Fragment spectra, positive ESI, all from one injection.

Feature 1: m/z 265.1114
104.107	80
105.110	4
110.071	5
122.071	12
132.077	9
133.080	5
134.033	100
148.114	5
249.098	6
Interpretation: Ion formula probably C12H17N4OS+. This spectrum alone may not be enough to confirm it. Much of the strong signal is not assigned to this ion. tR 14 s.

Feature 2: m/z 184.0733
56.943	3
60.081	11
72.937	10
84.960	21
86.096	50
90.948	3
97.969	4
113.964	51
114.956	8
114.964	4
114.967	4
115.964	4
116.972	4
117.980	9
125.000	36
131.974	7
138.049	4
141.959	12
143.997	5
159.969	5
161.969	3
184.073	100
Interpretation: Composition C5H15NO4P+; not identified further. tR 18 s.

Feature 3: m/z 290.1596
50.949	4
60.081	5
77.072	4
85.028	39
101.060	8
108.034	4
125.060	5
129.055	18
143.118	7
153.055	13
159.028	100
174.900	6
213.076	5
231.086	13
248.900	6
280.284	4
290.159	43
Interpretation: Composition C13H24NO6+; not identified further. tR 35 s.

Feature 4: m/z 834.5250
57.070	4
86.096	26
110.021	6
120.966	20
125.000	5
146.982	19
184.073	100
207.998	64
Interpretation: Ion formula probably C44H78NNaO10P+. Class: Glycerophospholipids. tR 413 s.
Fragment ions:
  m/z 57.070 C4H9+
  m/z 86.096 C5H12N+
  m/z 110.021 C3H5NNaO2+
  m/z 146.982 C2H5NaO4P+
  m/z 207.998 C3H8NNaO6P+

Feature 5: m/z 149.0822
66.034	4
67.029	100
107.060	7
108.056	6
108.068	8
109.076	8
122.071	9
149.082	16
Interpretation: Likely formula C7H8N4 ([M+H]+, ion C7H9N4+). tR 493 s.
Fragment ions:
  m/z 66.034 C4H4N+ (loss of C3H5N3)
  m/z 67.029 C3H3N2+ (loss of C4H6N2)
  m/z 107.060 C6H7N2+ (loss of CH2N2)
  m/z 108.056 C5H6N3+ (loss of C2H3N)
  m/z 109.076 C6H9N2+ (loss of CN2)
  m/z 122.071 C6H8N3+ (loss of HCN)
  m/z 149.082 C7H9N4+ (precursor)
Possible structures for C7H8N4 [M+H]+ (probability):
  (2,6-dimethylpyrimidin-4-yl)cyanamide, Cc1cc(NC#N)nc(C)n1, p=0.40
  (4,6-Dimethylpyrimidin-2-yl)cyanamide, Cc1cc(C)nc(NC#N)n1, p=0.14
  5,7-dimethyl-[1,2,4]triazolo[1,5-a]pyrimidine, Cc1cc(C)n2ncnc2n1, p=0.10
  other, p=0.36

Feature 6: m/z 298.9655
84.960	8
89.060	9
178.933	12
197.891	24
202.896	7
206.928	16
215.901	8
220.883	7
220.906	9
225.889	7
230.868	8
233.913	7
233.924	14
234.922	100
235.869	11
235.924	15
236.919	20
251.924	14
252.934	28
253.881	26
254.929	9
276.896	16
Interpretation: Reads as inorganic or metal-containing ion. tR 504 s.

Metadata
Sample origin: Mus sp.
Mass spectrometer: Q Exactive
Material: small intestine lumen contents
Title: Mice GI lumen contents
Accession: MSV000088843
